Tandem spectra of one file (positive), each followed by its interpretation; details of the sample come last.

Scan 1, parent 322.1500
84.0813, int 3 [C5H10N+]; 87.0447, int 3 [C4H7O2+]; 101.0601, int 2 [C5H9O2+]; 111.0446, int 14 [C6H7O2+]; 112.0510, int 3; 112.8895, int 1; 113.0238, int 7 [C5H5O3+]; 132.8617, int 1; 148.1337, int 2 [C7H18NO2+]; 151.1239, int 2; 155.0341, int 18 [C7H7O4+]; 157.0129, int 1 [C6H5O5+]; 157.0498, int 5 [C7H9O4+]; 173.0449, int 2 [C7H9O5+]; 183.0291, int 16; 199.0611, int 1; 201.0399, int 2; 201.0762, int 8 [C9H13O5+]; 217.0707, int 6 [C9H13O6+]; 218.1386, int 3 [C10H20NO4+]; 222.1495, int 2; 227.0555, int 27 [C10H11O6+ (C3H13NO2 lost)]; 232.1553, int 3 [C11H22NO4+ (C2H2O4 lost)]; 245.0659, int 27 [C10H13O7+ (C3H11NO lost)]; 257.2973, int 1; 262.1292, int 2 [C11H20NO6+ (C2H4O2 lost)]; 263.0765, int 5 [C10H15O8+ (C3H9N lost)]; 263.1404, int 2; 276.1419, int 2; 278.2230, int 5; 280.2009, int 2; 304.1380, int 3; 306.7575, int 2; 306.7873, int 3; 306.8159, int 2; 322.1502, int 100 [precursor]
What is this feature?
Tentative composition C13H24NO8+. Estimated probability 0.75. Retention time: 59 s.

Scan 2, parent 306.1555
84.0814, int 2; 86.0972, int 2; 87.0447, int 3; 111.0445, int 22 [C6H7O2+]; 113.0238, int 5 [C5H5O3+]; 130.0858, int 2; 139.0023, int 7; 155.0345, int 10 [C7H7O4+]; 157.0129, int 6 [C6H5O5+]; 157.0499, int 8 [C7H9O4+]; 173.1289, int 3; 183.0291, int 25; 185.0452, int 8; 185.0810, int 15 [C9H13O4+]; 201.0760, int 9 [C9H13O5+]; 204.0179, int 1; 229.0710, int 74 [C10H13O6+ (C3H11NO lost)]; 247.0809, int 5 [C10H15O7+ (C3H9N lost)]; 260.1500, int 4 [C12H22NO5+ (CH2O2 lost)]; 288.1437, int 3 [C13H22NO6+ (H2O lost)]; 306.1552, int 100 [precursor]
Which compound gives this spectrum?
Tentative composition C13H24NO7+. Estimated probability 0.81. Retention time: 60 s.

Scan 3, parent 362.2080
84.0815, int 4; 85.0293, int 5 [C4H5O2+]; 87.0447, int 3; 97.0291, int 2; 99.0448, int 2; 100.0763, int 16 [C5H10NO+]; 114.0554, int 3; 116.0711, int 74 [C5H10NO2+]; 120.0812, int 93 [C8H10N+]; 127.0394, int 3; 129.0551, int 8 [C6H9O3+]; 130.0864, int 3; 131.0495, int 7 [C9H7O+]; 145.0498, int 4; 147.0549, int 2; 147.0657, int 7 [C6H11O4+]; 165.0767, int 9; 183.0865, int 7; 201.1389, int 15 [C13H17N2+]; 202.1228, int 8 [C13H16NO+]; 204.1027, int 3; 219.1497, int 4; 229.1342, int 2; 230.1181, int 31 [C14H16NO2+]; 247.1444, int 100 [C14H19N2O2+]; 263.1109, int 2; 263.1393, int 49 [C14H19N2O3+ (C5H9NO lost)]; 345.1807, int 8 [C19H25N2O4+ (NH3 lost)]; 362.2101, int 15 [precursor]
Best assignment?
Tentatively Val-Phe-Pro, CC(C)C(N)C(=O)NC(Cc1ccccc1)C(=O)N1CCCC1C(=O)O or a related isomer (C19H27N3O4, [M+H]+). Class: Carboxylic acids and derivatives. Estimated probability 0.52. Retention time: 60 s.

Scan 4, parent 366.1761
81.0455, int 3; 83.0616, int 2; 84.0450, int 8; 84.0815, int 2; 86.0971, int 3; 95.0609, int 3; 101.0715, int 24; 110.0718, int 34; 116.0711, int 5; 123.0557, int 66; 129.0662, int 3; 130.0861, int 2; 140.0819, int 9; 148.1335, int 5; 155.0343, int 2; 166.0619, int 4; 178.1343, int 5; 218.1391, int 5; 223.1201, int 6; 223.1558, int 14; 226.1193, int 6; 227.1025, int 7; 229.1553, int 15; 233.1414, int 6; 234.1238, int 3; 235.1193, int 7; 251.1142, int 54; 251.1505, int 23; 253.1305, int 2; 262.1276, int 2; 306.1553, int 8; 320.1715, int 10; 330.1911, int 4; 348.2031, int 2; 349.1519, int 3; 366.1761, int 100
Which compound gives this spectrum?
Precursor loses CH2O2 to 320.1715, C2H4O2 to 306.1553. Small ions: 148.1335 C7H18NO2+, 140.0819 C6H10N3O+, 123.0557 C6H7N2O+, 116.0711 C5H10NO2+, 101.0715 C4H9N2O+, 86.0971 C5H12N+, 84.0450 C4H6NO+. No formula scored well. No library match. Retention time: 60 s.

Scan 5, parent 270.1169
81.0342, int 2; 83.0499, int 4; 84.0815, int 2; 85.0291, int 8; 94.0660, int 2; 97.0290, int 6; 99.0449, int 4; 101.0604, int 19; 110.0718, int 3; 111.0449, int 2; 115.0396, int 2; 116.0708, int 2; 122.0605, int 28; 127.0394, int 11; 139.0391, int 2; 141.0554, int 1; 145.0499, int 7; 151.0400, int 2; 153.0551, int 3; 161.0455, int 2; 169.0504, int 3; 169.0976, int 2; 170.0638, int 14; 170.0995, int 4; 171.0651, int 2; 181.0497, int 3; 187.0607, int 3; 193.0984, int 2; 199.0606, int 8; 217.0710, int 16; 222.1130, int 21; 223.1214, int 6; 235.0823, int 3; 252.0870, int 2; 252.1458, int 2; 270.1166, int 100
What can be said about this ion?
Precursor loses CH4S to 222.1130. Small ions: 153.0551 C8H9O3+, 141.0554 C7H9O3+, 127.0394 C6H7O3+, 122.0605 C7H8NO+, 116.0708 C5H10NO2+, 115.0396 C5H7O3+, 111.0449 C6H7O2+, 110.0718 C5H8N3+, 101.0604 C5H9O2+, 99.0449 C5H7O2+, 97.0290 C5H5O2+, 94.0660 C6H8N+, 85.0291 C4H5O2+, 84.0815 C5H10N+, 83.0499 C5H7O+, 81.0342 C5H5O+. Candidate ion formulas, none certain: C13H20NO3S+ (score 0.20, explains 64%). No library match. Retention time: 60 s.

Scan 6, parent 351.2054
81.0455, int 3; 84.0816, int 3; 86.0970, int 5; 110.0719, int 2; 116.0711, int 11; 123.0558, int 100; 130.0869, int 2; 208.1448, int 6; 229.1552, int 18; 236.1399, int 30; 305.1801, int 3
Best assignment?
Small ions: 123.0558 C6H7N2O+, 116.0711 C5H10NO2+, 86.0970 C5H12N+. No formula scored well. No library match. Retention time: 61 s.

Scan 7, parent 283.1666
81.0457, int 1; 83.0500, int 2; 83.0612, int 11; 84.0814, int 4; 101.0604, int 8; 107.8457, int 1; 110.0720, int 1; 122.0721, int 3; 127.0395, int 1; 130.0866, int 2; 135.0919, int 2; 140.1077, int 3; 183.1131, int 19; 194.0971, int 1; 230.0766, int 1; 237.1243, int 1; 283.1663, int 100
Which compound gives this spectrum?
Small ions: 140.1077 C8H14NO+, 135.0919 C8H11N2+, 130.0866 C6H12NO2+, 127.0395 C6H7O3+, 101.0604 C5H9O2+, 84.0814 C5H10N+, 83.0612 C4H7N2+, 83.0500 C5H7O+, 81.0457 C4H5N2+. Candidate ion formulas, none certain: C14H23N2O4+ (score 0.20, explains 82%). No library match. Retention time: 61 s.

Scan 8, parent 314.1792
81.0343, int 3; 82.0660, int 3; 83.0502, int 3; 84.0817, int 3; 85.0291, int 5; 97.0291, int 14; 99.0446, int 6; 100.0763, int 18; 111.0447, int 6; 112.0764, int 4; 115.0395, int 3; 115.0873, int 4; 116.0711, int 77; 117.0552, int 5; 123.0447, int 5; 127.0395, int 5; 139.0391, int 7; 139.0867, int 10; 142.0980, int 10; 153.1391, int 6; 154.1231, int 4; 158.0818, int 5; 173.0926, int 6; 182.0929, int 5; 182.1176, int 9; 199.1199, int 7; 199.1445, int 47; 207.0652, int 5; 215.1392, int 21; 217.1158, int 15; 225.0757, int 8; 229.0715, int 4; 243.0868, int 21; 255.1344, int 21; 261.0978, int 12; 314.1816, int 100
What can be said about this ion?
Small ions: 173.0926 C7H13N2O3+, 158.0818 C7H12NO3+, 154.1231 C9H16NO+, 142.0980 C6H12N3O+, 127.0395 C6H7O3+, 123.0447 C7H7O2+, 117.0552 C5H9O3+, 116.0711 C5H10NO2+, 115.0873 C5H11N2O+, 112.0764 C6H10NO+, 111.0447 C6H7O2+, 100.0763 C5H10NO+, 99.0446 C5H7O2+, 97.0291 C5H5O2+, 85.0291 C4H5O2+. No formula scored well. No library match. Retention time: 62 s.

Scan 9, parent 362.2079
100.0763, int 13 [C5H10NO+]; 103.0546, int 3; 114.0554, int 3; 116.0711, int 71 [C5H10NO2+]; 120.0812, int 100 [C8H10N+]; 131.0494, int 8 [C9H7O+]; 201.1389, int 12 [C13H17N2+]; 202.1228, int 8 [C13H16NO+]; 219.1497, int 2; 229.1335, int 3; 230.1179, int 34 [C14H16NO2+]; 247.1444, int 100 [C14H19N2O2+]; 263.1393, int 53 [C14H19N2O3+ (C5H9NO lost)]; 345.1814, int 8 [C19H25N2O4+ (NH3 lost)]; 362.2078, int 12 [precursor]
Which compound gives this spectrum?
Tentatively Val-Phe-Pro, CC(C)C(N)C(=O)NC(Cc1ccccc1)C(=O)N1CCCC1C(=O)O or a related isomer (C19H27N3O4, [M+H]+). Class: Carboxylic acids and derivatives. Estimated probability 0.52. Retention time: 252 s.

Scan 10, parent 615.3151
146.0579, int 4 [C7H9NNaO+]; 148.0737, int 6 [C7H11NNaO+]; 190.0842, int 14 [C9H13NNaO2+]; 202.0840, int 40 [C10H13NNaO2+]; 252.7984, int 3; 255.1845, int 4 [C15H24N2Na+]; 306.2914, int 4 [C19H36N3+]; 306.3241, int 10; 306.3556, int 7; 313.1523, int 13; 315.1676, int 7; 321.1582, int 7; 325.1551, int 14 [C19H21N2O3+]; 327.1705, int 6 [C19H23N2O3+]; 365.1488, int 10 [C19H22N2NaO4+]; 366.1552, int 17; 446.2491, int 3 [C32H32NO+]; 490.2320, int 21 [C26H33N3NaO5+]; 491.2392, int 7 [C26H34N3NaO5+•]; 492.2439, int 7 [C32H32N2O3+•]; 571.3280, int 4 [C32H44N4NaO4+ (CO2 lost)]; 615.3162, int 100 [precursor]
Identity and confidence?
[M+Na]+ of C33H44N4O6; best candidate, uncertain: Urobilinogen, CCC1=C(C)C(Cc2[nH]c(Cc3[nH]c(CC4NC(=O)C(C)=C4CC)c(C)c3CCC(=O)O)c(CCC(=O)O)c2C)NC1=O. Estimated probability 0.60. Retention time: 327 s.
Candidates for C33H44N4O6 [M+Na]+, with the chance of each: Urobilinogen, CCC1=C(C)C(Cc2[nH]c(Cc3[nH]c(CC4NC(=O)C(C)=C4CC)c(C)c3CCC(=O)O)c(CCC(=O)O)c2C)NC1=O 0.60; CCC1=C(C)C(Cc2[nH]c(Cc3[nH]c(CC4NC(=O)C(CC)=C4C)c(C)c3CCC(=O)O)c(CCC(=O)O)c2C)NC1=O 0.04; none of these 0.36

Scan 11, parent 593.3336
271.1443, int 3; 285.1598, int 7 [C17H21N2O2+]; 343.1656, int 40 [C19H23N2O4+]; 344.1733, int 100 [C19H24N2O4+•]; 345.1717, int 3; 468.2497, int 17 [C26H34N3O5+]; 469.2577, int 7; 593.3338, int 61 [precursor]
What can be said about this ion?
C33H45N4O6+; most likely C33H44N4O6 as [M+H]+. No structure assigned. Estimated probability 0.74. Retention time: 330 s.
Candidates for C33H44N4O6 [M+H]+, with the chance of each: CCC1=C(C)C(Cc2[nH]c(C=C3N=C(CC4NC(=O)C(C)C4CC)C(C)=C3CCC(=O)O)c(CCC(=O)O)c2C)NC1=O (in silico) 0.16; none of these 0.84

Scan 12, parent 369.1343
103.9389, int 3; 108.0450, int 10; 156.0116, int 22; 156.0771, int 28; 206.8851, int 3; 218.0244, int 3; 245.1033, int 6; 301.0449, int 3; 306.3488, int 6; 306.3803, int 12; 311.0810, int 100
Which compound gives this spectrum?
Small ions: 156.0771 C6H10N3O2+, 108.0450 C6H6NO+. Candidate ion formulas, none certain: C14H21N6O4S+ (score 0.29, explains 71%). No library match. Retention time: 363 s.

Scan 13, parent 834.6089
81.0706, int 3; 133.1014, int 2; 135.1170, int 2; 145.1013, int 3; 147.1172, int 4; 159.1170, int 13 [C12H15+]; 161.1327, int 6 [C12H17+]; 173.1328, int 5 [C13H17+]; 175.1487, int 3; 185.1329, int 2; 193.1225, int 2; 195.1383, int 2; 199.1483, int 3; 207.1384, int 2; 213.1640, int 4; 241.1953, int 3; 255.2109, int 2; 273.1857, int 3; 313.2160, int 3; 319.2420, int 6 [C24H31+]; 337.2528, int 14 [C24H33O+]; 343.2636, int 3; 355.2635, int 100 [C24H35O2+]; 373.2740, int 62 [C24H37O3+]; 391.2843, int 7 [C24H39O4+]; 426.3225, int 3
Which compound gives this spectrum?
Tentative composition C48H84NO10+. Estimated probability 0.62. Retention time: 405 s.

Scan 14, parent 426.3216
81.0706, int 5 [C6H9+]; 93.0705, int 3; 95.0862, int 4 [C7H11+]; 105.0704, int 4; 107.0860, int 4; 109.1015, int 3; 119.0862, int 3; 121.1016, int 4 [C9H13+]; 131.0857, int 3; 133.1013, int 5 [C10H13+]; 135.1169, int 5 [C10H15+]; 145.1013, int 5 [C11H13+]; 147.1171, int 8 [C11H15+]; 149.1327, int 4 [C11H17+]; 159.1170, int 15 [C12H15+]; 161.1327, int 9 [C12H17+]; 173.1329, int 7 [C13H17+]; 175.1484, int 4; 177.1273, int 3; 181.1225, int 3; 185.1329, int 4; 193.1223, int 3; 195.1382, int 3; 199.1485, int 5 [C15H19+]; 207.1382, int 4; 213.1641, int 6 [C16H21+]; 215.1796, int 3; 227.1794, int 3; 241.1947, int 3; 255.2111, int 3; 313.2161, int 3; 319.2422, int 8; 337.2527, int 24 [C24H33O+ (H11NO4 lost)]; 355.2635, int 100 [C24H35O2+ (H9NO3 lost)]; 373.2740, int 37 [C24H37O3+ (2 H2O + NH3 lost)]; 426.3216, int 5 [precursor]
Best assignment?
[M+NH4]+ of C24H40O5, probably Muricholic acid, CC(CCC(=O)O)C1CCC2C3C(O)C(O)C4CC(O)CCC4(C)C3CCC12C. Estimated probability 0.73. Retention time: 409 s.
Candidates for C24H40O5 [M+NH4]+, with the chance of each: Muricholic acid, CC(CCC(=O)O)C1CCC2C3C(O)C(O)C4CC(O)CCC4(C)C3CCC12C 0.73; CC(CCC(=O)O)C1CCC2C3C(O)CC4CC(O)CCC4(C)C3C(O)CC12C 0.05; none of these 0.22

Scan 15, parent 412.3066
105.0704, int 2; 107.0860, int 3; 147.1169, int 2; 159.1172, int 4; 161.1326, int 3; 171.1168, int 5 [C13H15+]; 185.1328, int 2; 199.1483, int 3; 213.1277, int 5 [C15H17O+]; 213.1637, int 6 [C16H21+]; 231.1381, int 4; 247.1699, int 3; 279.2106, int 2; 281.2262, int 7 [C21H29+]; 305.2265, int 4; 323.2375, int 14 [C23H31O+ (H11NO4 lost)]; 341.2479, int 100 [C23H33O2+ (H9NO3 lost)]; 359.2581, int 32 [C23H35O3+ (2 H2O + NH3 lost)]; 377.2690, int 2
Which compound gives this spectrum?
[M+NH4]+ of C23H38O5; best candidate, uncertain: Norcholic acid, CC(CC(=O)O)C1CCC2C3C(O)CC4CC(O)CCC4(C)C3CC(O)C12C. Estimated probability 0.53. Retention time: 410 s.
Candidates for C23H38O5 [M+NH4]+, with the chance of each: Norcholic acid, CC(CC(=O)O)C1CCC2C3C(O)CC4CC(O)CCC4(C)C3CC(O)C12C 0.53; CC(CCC(=O)O)C1CCC2C1C(O)CC1C2C(O)CC2CC(O)CCC21C 0.08; CC(CCC(=O)O)C1CCC2C3C(O)CC4CC(O)CCC4C3CC(O)C12C 0.05; Noravicholic acid, CC(CC(=O)O)C1C(O)CC2C3C(O)CC4CC(O)CCC4(C)C3CCC21C 0.04; CC(CCC(=O)O)C1C(O)CC2C1CCC1C2C(O)CC2CC(O)CCC21C 0.04; none of these 0.26

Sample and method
Organism: Mus musculus
Mass spectrometer: Q Exactive
Treatment: iron-deficient diet
Extract: methanol-water (4:1)
Material: feces
Method: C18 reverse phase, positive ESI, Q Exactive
Time: day 4
Health: healthy
Study: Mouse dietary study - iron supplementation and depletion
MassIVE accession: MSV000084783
